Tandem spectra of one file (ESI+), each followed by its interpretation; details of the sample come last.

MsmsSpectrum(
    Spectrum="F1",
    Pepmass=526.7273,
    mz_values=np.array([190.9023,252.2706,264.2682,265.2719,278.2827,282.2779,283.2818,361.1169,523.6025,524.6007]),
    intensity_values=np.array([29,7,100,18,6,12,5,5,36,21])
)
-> Likely inorganic or metal-containing ion. A better scan would help confirm this. RT 640 s.

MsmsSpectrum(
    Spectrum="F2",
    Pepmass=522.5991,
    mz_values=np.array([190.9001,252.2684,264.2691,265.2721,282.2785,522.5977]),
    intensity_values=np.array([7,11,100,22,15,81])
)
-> Ion formula probably C36H76N+. A better scan would help confirm this. RT 645 s.

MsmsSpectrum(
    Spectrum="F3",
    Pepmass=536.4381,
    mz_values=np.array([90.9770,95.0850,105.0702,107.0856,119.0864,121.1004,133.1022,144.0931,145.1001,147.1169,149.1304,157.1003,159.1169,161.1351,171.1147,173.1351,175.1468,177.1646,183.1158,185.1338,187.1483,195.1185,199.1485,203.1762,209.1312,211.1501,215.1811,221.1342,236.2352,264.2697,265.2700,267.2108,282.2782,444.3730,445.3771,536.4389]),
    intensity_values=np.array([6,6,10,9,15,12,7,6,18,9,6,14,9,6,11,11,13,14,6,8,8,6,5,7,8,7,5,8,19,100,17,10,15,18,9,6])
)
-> Fragments with one fitting formula: 159.1169 C12H15+, 147.1169 C11H15+, 107.0856 C8H11+, 105.0702 C8H9+. No formula scored well. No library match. RT 668 s.

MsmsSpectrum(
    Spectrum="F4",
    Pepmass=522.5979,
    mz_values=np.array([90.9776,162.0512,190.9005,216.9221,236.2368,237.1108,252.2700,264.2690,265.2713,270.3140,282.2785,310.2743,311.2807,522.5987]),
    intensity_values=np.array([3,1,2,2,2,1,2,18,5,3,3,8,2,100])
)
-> Likely inorganic or metal-containing ion. A better scan would help confirm this. RT 667 s.

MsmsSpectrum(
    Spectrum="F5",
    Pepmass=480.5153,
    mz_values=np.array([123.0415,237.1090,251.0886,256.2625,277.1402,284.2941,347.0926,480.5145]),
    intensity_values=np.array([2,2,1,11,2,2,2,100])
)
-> The ion is C32H66NO+. A better scan would help confirm this. RT 651 s.

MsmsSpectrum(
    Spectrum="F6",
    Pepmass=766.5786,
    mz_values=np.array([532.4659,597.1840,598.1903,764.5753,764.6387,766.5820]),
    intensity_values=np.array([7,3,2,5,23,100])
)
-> The ion is C42H81NNaO9+. This ion alone may not settle the call. RT 628 s.

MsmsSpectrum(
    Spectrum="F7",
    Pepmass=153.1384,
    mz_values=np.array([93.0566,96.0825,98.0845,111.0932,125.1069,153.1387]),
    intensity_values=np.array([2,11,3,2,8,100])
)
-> The ion is C9H17N2+. RT 682 s.

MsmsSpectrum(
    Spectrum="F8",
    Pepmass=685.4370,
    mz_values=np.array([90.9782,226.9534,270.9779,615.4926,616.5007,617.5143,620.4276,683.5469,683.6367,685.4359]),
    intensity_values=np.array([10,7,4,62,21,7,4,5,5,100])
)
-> Ion formula probably C42H63NaO4P+. This ion alone may not settle the call. RT 704 s.

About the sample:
Species: Kyphosus vaigiensis
Instrument: maXis
Preparation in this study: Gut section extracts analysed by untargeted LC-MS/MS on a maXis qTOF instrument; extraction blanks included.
This injection: material: gut (foregut or midgut); setting: farmed; treatment: Sargassum diet
Title: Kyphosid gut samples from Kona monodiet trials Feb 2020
